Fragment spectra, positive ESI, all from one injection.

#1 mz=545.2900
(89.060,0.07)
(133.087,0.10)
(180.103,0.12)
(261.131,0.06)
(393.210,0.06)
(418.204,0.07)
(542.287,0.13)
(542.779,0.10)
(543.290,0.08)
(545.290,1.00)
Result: Small ions: 89.060 C4H9O2+. Often a marker: 89.060 (polyethylene glycol unit); isomers are possible. tR 4.2 min.

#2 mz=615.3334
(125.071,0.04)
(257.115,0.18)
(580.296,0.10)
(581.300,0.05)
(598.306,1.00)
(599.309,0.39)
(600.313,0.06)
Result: Losses from the precursor: NH3 to 598.306, H2O + NH3 to 580.296. tR 4.2 min.

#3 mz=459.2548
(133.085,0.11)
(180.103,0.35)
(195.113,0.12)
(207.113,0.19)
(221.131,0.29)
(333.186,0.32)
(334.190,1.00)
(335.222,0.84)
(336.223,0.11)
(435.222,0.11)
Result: Not annotated. tR 4.3 min.

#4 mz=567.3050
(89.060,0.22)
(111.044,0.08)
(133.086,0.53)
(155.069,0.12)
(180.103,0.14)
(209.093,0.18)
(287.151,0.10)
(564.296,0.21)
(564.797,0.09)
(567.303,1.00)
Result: Small ions: 133.086 C6H13O3+, 111.044 C6H7O2+, 89.060 C4H9O2+. Often a marker: 133.086 (polyethylene glycol unit), 89.060 (polyethylene glycol unit); isomers are possible. tR 4.3 min.

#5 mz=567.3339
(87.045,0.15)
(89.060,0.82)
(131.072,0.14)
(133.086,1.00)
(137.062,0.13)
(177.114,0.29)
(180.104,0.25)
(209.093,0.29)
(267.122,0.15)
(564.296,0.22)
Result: Small ions: 133.086 C6H13O3+, 89.060 C4H9O2+. Often a marker: 133.086 (polyethylene glycol unit), 89.060 (polyethylene glycol unit); isomers are possible. tR 4.3 min.

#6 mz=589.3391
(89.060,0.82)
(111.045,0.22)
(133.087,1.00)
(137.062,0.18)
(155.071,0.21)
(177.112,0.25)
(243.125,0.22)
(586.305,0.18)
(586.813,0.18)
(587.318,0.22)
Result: Small ions: 89.060 C4H9O2+. Often a marker: 89.060 (polyethylene glycol unit); isomers are possible. tR 4.3 min.

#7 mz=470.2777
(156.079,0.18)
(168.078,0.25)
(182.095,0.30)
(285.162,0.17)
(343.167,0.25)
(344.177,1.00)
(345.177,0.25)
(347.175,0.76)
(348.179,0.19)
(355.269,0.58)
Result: Unknown. tR 4.3 min.

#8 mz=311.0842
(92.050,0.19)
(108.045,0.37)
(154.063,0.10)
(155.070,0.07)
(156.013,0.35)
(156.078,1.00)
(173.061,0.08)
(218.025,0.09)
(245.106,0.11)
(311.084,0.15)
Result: Small ions: 155.070 C8H11O3+, 92.050 C6H6N+. tR 4.3 min.

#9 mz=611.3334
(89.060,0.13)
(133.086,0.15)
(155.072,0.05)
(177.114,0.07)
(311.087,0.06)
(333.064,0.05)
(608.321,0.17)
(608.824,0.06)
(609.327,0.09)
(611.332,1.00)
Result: Small ions: 133.086 C6H13O3+. Often a marker: 133.086 (polyethylene glycol unit); isomers are possible. tR 4.4 min.

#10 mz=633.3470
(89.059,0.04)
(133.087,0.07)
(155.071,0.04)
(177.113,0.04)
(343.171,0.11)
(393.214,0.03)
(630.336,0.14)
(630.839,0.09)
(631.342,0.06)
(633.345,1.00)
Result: Small ions: 155.071 C8H11O3+, 89.059 C4H9O2+. Often a marker: 89.059 (polyethylene glycol unit); isomers are possible. tR 4.4 min.

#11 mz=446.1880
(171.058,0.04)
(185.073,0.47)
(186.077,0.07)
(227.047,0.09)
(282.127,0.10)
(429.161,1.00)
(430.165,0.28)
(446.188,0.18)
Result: Losses from the precursor: NH3 to 429.161. Tentative formulas, best first: C21H33KN3O3S+, score 0.10. tR 4.4 min.

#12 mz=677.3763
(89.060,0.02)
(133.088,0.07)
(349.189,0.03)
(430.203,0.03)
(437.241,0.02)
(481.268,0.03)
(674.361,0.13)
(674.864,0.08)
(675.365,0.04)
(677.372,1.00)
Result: Small ions: 89.060 C4H9O2+. Often a marker: 89.060 (polyethylene glycol unit); isomers are possible. tR 4.4 min.

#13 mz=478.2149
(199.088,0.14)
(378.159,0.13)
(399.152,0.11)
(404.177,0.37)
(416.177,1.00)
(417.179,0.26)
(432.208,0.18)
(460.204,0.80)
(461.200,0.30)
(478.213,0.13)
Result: Losses from the precursor: H2O to 460.204, CH2O2 to 432.208. Tentative formulas, best first: C24H30F2N3O5+, score 0.16. tR 4.5 min.

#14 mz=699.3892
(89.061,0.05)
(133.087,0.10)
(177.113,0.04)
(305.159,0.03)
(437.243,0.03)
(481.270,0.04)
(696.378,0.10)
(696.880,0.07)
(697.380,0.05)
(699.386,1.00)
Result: Unknown. tR 4.5 min.

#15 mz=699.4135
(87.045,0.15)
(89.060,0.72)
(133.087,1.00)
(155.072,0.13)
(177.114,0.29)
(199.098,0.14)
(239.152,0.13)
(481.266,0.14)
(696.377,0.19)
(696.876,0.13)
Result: No annotation. tR 4.5 min.

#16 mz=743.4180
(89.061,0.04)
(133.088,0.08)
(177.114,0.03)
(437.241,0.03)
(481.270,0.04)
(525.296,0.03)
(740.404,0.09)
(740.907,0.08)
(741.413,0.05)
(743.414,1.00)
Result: Unknown. tR 4.5 min.

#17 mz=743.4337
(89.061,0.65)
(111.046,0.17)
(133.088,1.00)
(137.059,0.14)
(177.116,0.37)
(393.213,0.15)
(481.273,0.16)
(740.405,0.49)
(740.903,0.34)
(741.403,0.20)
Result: Unassigned. tR 4.6 min.

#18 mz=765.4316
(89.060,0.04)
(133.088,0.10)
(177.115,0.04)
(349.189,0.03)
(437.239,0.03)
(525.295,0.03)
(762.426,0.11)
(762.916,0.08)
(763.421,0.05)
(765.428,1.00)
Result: Small ions: 89.060 C4H9O2+. Often a marker: 89.060 (polyethylene glycol unit); isomers are possible. tR 4.6 min.

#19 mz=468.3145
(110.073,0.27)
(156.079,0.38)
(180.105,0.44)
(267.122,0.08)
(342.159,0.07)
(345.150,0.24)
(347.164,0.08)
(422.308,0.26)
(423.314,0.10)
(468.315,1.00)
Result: Losses from the precursor: CH2O2 to 422.308. tR 4.6 min.

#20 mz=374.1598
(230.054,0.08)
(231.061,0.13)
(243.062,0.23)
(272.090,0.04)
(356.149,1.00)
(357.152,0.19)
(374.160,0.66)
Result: Best ion formula, uncertain: C20H24NO6+. Confidence 0.59. tR 4.6 min.
Assigned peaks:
356.149: C20H22NO5+ loss of H2O
374.160: C20H24NO6+ precursor

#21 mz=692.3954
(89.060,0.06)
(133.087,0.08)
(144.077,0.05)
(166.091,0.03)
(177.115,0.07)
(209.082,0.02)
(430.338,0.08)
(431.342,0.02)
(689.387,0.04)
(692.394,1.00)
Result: Small ions: 89.060 C4H9O2+. Often a marker: 89.060 (polyethylene glycol unit); isomers are possible. tR 4.7 min.

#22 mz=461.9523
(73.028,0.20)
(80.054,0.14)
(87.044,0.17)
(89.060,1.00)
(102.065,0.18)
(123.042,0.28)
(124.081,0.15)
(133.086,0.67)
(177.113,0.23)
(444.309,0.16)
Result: Small ions: 133.086 C6H13O3+, 102.065 C3H8N3O+, 89.060 C4H9O2+, 87.044 C4H7O2+, 73.028 C3H5O2+. Often a marker: 133.086 (polyethylene glycol unit), 89.060 (polyethylene glycol unit); isomers are possible. tR 4.8 min.

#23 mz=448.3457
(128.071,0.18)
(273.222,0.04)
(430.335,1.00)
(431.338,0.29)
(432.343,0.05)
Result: Losses from the precursor: H2O to 430.335. Tentative formulas, best first: C24H50NO4S+, score 0.58. Top candidate: [M+H]+ of C24H49NO4S. Assuming C24H50NO4S+: assigned ions: 430.335 C24H48NO3S+, 128.071 C6H10NO2+. tR 4.8 min.

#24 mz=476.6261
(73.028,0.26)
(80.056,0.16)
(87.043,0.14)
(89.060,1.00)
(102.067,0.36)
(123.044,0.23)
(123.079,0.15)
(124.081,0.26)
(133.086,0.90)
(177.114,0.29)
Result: Small ions: 133.086 C6H13O3+, 89.060 C4H9O2+, 87.043 C4H7O2+, 73.028 C3H5O2+. Often a marker: 133.086 (polyethylene glycol unit), 89.060 (polyethylene glycol unit); isomers are possible. tR 4.8 min.

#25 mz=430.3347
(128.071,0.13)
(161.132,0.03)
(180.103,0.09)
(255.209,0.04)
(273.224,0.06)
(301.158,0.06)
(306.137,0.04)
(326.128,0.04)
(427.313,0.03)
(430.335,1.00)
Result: Small ions: 161.132 C12H17+. tR 4.8 min.

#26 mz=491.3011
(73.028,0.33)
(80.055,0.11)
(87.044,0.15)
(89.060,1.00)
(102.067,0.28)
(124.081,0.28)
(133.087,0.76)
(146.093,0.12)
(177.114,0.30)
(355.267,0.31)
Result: Best ion formula, uncertain: C28H43O7+. A better scan would help confirm this. Confidence 0.81. tR 4.8 min.
Structure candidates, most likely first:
CA Succinoyl AP1 5, CC(CCC(=O)O)C1CCC2C3C(O)CC4CC(OC(=O)CCC(=O)O)CCC4(C)C3CC(O)C12C as [M+H-H2O]+, p=0.11
CC(CCC(=O)O)C1CCC2C3C(=O)CC4CC(OC(=O)CCC(=O)O)CCC4(C)C3CCC12C as [M+H]+, p=0.06
CC(CCC(=O)O)C1CCC2C3C(OC(=O)CCC(=O)O)CC4CC(=O)CCC4(C)C3CCC12C as [M+H]+, p=0.04
not listed, p=0.79
Assigned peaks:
73.028: C3H5O2+
87.044: C4H7O2+

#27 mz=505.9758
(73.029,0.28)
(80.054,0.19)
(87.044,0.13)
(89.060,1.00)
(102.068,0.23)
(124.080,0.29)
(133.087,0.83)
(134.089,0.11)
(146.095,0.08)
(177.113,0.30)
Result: Small ions: 89.060 C4H9O2+, 87.044 C4H7O2+, 73.029 C3H5O2+. Often a marker: 89.060 (polyethylene glycol unit); isomers are possible. tR 4.8 min.

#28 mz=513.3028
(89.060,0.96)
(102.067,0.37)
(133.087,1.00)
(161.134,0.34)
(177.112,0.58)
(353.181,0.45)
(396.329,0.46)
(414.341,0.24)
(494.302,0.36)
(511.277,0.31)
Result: Small ions: 89.060 C4H9O2+. Often a marker: 89.060 (polyethylene glycol unit); isomers are possible. tR 4.8 min.

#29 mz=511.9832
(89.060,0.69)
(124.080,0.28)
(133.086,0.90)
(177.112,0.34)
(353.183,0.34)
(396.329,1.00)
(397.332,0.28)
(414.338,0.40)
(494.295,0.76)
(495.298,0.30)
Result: Small ions: 133.086 C6H13O3+, 89.060 C4H9O2+. Often a marker: 133.086 (polyethylene glycol unit), 89.060 (polyethylene glycol unit); isomers are possible. tR 4.8 min.

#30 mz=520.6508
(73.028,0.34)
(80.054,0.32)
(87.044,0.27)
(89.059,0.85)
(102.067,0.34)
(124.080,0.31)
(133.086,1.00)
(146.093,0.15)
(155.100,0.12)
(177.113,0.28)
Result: Small ions: 133.086 C6H13O3+, 89.059 C4H9O2+, 87.044 C4H7O2+, 73.028 C3H5O2+. Often a marker: 133.086 (polyethylene glycol unit), 89.059 (polyethylene glycol unit); isomers are possible. tR 4.9 min.

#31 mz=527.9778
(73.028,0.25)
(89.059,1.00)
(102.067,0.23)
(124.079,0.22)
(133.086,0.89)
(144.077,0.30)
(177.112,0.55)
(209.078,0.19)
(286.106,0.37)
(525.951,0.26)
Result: Small ions: 133.086 C6H13O3+, 89.059 C4H9O2+, 73.028 C3H5O2+. Often a marker: 133.086 (polyethylene glycol unit), 89.059 (polyethylene glycol unit); isomers are possible. tR 4.9 min.

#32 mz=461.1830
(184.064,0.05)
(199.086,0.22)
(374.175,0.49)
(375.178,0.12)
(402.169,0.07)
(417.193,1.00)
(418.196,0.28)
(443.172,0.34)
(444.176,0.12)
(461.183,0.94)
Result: Losses from the precursor: H2O to 443.172, CO2 to 417.193. Tentative formulas, best first: C25H25N4O5+, score 0.31. tR 4.9 min.

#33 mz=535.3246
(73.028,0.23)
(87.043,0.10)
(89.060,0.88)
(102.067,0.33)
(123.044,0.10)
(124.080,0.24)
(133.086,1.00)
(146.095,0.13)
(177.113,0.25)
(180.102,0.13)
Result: Small ions: 133.086 C6H13O3+, 89.060 C4H9O2+, 87.043 C4H7O2+, 73.028 C3H5O2+. Often a marker: 133.086 (polyethylene glycol unit), 89.060 (polyethylene glycol unit); isomers are possible. tR 4.9 min.

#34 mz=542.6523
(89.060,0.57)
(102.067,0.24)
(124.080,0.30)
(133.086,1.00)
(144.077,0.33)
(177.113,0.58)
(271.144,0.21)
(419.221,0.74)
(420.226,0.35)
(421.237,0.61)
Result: Small ions: 133.086 C6H13O3+, 89.060 C4H9O2+. Often a marker: 133.086 (polyethylene glycol unit), 89.060 (polyethylene glycol unit); isomers are possible. tR 4.9 min.

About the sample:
Study organism: Homo sapiens
Acquired on: maXis
Extract: ethanol
Method: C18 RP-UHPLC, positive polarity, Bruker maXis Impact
Dataset: CIAO C18-LC-MS/MS Positive Polarity
